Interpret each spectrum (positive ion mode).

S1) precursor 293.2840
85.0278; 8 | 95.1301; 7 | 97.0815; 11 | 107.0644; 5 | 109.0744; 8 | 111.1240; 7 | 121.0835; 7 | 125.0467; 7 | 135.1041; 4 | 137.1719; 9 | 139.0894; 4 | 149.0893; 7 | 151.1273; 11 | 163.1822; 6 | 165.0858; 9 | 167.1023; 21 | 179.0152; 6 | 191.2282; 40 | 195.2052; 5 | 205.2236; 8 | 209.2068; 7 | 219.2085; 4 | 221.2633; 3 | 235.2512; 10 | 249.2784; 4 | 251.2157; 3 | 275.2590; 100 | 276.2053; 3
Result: Ion formula C20H37O+; adduct and structure open. This scan alone may not settle the call. Much of the strong signal is not assigned to this ion. Retention 1750 s.

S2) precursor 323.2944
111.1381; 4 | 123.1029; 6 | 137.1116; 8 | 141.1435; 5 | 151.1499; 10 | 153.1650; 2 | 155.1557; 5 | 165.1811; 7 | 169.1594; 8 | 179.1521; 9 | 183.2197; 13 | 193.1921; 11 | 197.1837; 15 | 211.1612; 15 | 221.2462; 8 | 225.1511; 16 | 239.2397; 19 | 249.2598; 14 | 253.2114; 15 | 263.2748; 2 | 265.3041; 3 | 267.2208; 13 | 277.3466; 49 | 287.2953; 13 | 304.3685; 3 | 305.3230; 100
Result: Ion formula C21H39O2+; adduct and structure open. This scan alone may not settle the call. Much of the strong signal is not assigned to this ion. Retention 1755 s.

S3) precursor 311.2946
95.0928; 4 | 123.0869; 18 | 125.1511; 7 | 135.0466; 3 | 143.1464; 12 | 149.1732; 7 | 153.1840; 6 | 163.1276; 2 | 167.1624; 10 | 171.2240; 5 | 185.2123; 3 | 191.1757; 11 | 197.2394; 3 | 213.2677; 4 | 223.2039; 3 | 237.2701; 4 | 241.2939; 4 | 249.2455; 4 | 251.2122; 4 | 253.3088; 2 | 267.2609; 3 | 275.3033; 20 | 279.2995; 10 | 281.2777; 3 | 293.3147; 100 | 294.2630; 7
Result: Ion formula probably C20H39O2+. Much of the strong signal is not assigned to this ion. Retention 1774 s.

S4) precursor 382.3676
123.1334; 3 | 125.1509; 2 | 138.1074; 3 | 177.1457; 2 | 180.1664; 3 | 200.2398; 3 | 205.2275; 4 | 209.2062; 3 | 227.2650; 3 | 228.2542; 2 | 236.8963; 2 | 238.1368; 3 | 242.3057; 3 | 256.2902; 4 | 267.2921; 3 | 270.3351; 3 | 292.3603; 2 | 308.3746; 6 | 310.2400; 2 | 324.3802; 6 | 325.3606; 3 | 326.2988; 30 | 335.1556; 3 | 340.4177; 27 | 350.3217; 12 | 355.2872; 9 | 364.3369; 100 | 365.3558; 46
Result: Ion formula probably C24H48NO2+. Retention 1775 s.

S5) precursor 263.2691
95.0854; 3 | 109.1009; 4 = C8H13+ | 123.1166; 4 | 132.1379; 100 = C7H18NO+ | 137.1320; 2 | 245.2259; 3
Result: Ion formula probably C14H35N2O2+. Estimated probability 0.74. Retention 1783 s.

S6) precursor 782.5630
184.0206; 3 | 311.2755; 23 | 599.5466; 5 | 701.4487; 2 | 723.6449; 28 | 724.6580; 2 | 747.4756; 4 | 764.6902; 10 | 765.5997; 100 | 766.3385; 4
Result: Ion formula probably C42H82NNaO8P+. Another ion of the same compound would help confirm this. Much of the strong signal is not assigned to this ion. Retention 1787 s.

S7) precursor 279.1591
95.0853; 2 | 109.1008; 2 | 149.0229; 100 = C8H5O3+
Result: [M+H]+ of C16H22O4; a weak lead is Dibutyl phthalate, CCCCOC(=O)c1ccccc1C(=O)OCCCC or something close to it. Class: Benzene and substituted derivatives. Estimated probability 0.52. Retention 1787 s.
Ranked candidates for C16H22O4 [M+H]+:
Dibutyl phthalate, CCCCOC(=O)c1ccccc1C(=O)OCCCC, p=0.52
Diisobutyl phthalate, CC(C)COC(=O)c1ccccc1C(=O)OCC(C)C, p=0.07
MEHP, CCCCC(CC)COC(=O)c1ccccc1C(=O)O, p=0.05
not listed, p=0.36

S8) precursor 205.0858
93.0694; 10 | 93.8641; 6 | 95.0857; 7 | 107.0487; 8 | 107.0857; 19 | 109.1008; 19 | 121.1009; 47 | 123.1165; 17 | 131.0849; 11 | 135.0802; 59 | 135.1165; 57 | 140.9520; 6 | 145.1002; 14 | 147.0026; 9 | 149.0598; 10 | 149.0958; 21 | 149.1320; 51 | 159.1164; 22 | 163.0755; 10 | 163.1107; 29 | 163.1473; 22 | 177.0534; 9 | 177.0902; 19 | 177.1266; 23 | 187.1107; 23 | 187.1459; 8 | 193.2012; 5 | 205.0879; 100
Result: Ion formula C12H13O3+; adduct and structure open. Retention 1789 s.

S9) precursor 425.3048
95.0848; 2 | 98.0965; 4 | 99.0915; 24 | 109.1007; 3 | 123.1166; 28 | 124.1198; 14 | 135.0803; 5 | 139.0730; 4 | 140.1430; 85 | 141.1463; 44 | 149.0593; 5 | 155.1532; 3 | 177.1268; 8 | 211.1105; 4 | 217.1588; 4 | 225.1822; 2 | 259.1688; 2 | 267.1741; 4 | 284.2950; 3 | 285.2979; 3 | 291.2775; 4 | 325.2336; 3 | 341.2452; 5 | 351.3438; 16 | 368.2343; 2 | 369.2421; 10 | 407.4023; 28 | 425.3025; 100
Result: Losses from the precursor: C4H8 to 369.2421. Fragments with one fitting formula: 140.1430 C9H18N+, 123.1166 C9H15+, 99.0915 C5H11N2+. No formula scored well. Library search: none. Retention 1791 s.

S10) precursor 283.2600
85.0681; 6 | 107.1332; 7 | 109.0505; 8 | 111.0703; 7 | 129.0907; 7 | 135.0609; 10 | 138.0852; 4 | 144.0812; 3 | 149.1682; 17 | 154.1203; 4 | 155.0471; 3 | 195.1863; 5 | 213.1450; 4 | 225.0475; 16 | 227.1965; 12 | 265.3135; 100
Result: Ion formula probably C18H35O2+. This scan alone may not settle the call. Retention 1800 s.

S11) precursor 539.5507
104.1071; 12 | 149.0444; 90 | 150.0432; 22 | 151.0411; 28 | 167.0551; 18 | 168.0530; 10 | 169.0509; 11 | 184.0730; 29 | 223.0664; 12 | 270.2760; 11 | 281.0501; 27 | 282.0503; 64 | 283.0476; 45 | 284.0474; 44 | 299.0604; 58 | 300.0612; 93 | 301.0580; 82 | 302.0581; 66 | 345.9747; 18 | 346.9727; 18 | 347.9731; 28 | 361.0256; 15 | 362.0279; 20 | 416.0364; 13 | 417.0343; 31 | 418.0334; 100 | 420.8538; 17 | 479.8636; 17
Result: Fragments with one fitting formula: 104.1071 C5H14NO+. No formula scored well. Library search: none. Retention 1803 s.

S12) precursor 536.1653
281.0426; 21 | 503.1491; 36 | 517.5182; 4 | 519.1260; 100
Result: Reads as siloxane background ion. This scan alone may not settle the call. Estimated probability 0.93. Retention 1818 s.

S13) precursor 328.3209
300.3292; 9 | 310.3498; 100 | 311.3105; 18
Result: Ion formula C20H42NO2+; adduct and structure open. Much of the strong signal is not assigned to this ion. Retention 1824 s.

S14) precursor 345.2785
149.0086; 2 | 173.0961; 4 | 201.1277; 100 = C14H17O+ | 201.9159; 2 | 219.1315; 8 | 243.2366; 3 | 257.2172; 2 | 327.3433; 15 | 328.2866; 3
Result: Ion formula probably C23H37O2+. This scan alone may not settle the call. Estimated probability 0.84. Retention 1842 s.

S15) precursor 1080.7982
97.1012; 8 = C7H13+ | 99.1165; 3 | 111.1171; 5 = C8H15+ | 113.0588; 4 | 115.0759; 2 | 117.0908; 20 = C6H13O2+ | 125.1327; 3 | 131.0699; 6 = C6H11O3+ | 133.0857; 100 = C6H13O3+ | 175.0955; 4 = C8H15O4+ | 177.1117; 24 = C8H17O4+ | 892.7025; 2
Result: [M+NH4]+ of C54H110O19; a weak lead is CCCCCCCCCCCCCCCCCCOCCOCCOCCOCCOCCOCCOCCOCCOCCOCCOCCOCCOCCOCCOCCOCCOCCOCCO or something close to it. Estimated probability 0.52. Retention 1846 s.
Ranked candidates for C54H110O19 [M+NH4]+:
CCCCCCCCCCCCCCCCCCOCCOCCOCCOCCOCCOCCOCCOCCOCCOCCOCCOCCOCCOCCOCCOCCOCCOCCO, p=0.31
not listed, p=0.69

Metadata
Organism or sample type: Homo sapiens
MS platform: LTQ Orbitrap Velos
Study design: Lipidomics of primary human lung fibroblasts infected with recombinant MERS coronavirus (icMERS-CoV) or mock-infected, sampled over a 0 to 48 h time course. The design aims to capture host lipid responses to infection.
Material: primary lung fibroblasts
Time: 36 h
Method: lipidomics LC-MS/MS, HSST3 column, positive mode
Treatment: icMERS-CoV infection
Project: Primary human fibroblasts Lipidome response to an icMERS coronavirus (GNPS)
